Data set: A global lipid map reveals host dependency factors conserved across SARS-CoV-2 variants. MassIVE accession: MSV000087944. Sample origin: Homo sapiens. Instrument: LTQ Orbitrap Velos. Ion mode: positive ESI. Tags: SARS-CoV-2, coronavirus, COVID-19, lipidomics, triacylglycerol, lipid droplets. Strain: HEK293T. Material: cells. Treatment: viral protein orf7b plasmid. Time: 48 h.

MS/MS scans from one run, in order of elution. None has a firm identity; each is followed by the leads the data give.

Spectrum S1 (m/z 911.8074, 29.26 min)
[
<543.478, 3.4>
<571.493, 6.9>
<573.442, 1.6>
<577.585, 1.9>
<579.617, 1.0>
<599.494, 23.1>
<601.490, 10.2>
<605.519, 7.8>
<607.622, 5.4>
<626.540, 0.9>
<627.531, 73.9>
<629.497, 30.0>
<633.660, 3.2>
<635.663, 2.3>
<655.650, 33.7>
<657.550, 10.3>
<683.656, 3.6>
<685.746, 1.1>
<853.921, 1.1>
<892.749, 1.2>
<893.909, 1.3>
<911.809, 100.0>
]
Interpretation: Ion formula probably C57H108NaO6+. This scan alone may not settle the call.

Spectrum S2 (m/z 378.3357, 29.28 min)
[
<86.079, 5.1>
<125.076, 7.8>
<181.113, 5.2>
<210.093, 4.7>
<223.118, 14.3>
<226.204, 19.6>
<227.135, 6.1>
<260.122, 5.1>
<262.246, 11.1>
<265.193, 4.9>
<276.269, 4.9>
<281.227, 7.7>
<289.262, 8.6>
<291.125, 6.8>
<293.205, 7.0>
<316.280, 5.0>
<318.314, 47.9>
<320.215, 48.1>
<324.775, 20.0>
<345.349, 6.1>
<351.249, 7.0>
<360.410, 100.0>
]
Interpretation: Ion formula probably C22H45NNaO2+. Another ion of the same compound would help confirm this. Some main peaks are unassigned, so the spectrum may be mixed.

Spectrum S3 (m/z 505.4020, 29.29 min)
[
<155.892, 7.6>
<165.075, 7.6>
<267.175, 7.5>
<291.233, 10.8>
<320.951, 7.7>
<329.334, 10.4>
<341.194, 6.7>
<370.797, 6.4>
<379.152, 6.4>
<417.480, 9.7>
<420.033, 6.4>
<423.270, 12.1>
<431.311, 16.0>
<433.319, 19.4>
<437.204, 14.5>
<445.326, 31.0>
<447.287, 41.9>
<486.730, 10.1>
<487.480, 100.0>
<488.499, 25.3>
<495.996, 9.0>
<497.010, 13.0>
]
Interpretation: Ion formula probably C30H53N2O4+. This scan alone may not settle the call. Some main peaks are unassigned, so the spectrum may be mixed.

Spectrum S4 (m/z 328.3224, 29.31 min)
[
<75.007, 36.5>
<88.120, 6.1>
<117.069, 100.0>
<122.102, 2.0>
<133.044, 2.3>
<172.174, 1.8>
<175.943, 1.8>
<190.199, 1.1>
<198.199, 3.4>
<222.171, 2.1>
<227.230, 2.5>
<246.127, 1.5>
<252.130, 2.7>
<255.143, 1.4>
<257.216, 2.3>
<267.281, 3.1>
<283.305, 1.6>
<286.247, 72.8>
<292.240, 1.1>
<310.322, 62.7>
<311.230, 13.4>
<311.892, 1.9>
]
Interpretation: Composition C20H42NO2+; not identified further. Some main peaks are unassigned, so the spectrum may be mixed.

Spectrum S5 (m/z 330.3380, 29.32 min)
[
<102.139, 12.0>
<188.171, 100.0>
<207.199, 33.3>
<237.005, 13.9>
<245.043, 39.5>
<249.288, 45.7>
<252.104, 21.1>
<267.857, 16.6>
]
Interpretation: Ion formula probably C20H44NO2+. Some main peaks are unassigned, so the spectrum may be mixed.

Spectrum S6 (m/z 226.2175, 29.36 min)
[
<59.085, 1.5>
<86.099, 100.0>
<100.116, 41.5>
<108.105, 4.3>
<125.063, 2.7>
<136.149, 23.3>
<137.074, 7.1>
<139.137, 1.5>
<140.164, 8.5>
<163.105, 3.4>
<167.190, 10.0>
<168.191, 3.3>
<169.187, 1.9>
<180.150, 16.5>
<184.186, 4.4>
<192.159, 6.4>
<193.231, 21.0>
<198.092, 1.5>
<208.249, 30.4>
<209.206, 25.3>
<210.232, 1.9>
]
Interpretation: Ion formula probably C14H28NO+. This scan alone may not settle the call. Some main peaks are unassigned, so the spectrum may be mixed.

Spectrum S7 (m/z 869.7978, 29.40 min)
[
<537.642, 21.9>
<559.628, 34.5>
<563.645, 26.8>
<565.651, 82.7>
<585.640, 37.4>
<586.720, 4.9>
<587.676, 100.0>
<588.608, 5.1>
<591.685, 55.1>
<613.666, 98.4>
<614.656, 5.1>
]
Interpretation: Ion formula probably C55H106NaO5+. Another ion of the same compound would help confirm this.

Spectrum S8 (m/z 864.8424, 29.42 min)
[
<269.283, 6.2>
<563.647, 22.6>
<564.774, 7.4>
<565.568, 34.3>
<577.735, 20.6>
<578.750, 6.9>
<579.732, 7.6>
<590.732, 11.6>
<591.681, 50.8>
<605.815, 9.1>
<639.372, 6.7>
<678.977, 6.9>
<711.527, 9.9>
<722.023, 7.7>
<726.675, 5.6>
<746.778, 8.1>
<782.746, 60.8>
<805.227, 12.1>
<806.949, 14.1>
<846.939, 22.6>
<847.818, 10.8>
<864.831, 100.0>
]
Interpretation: Ion formula probably C55H110NO5+. This scan alone may not settle the call.
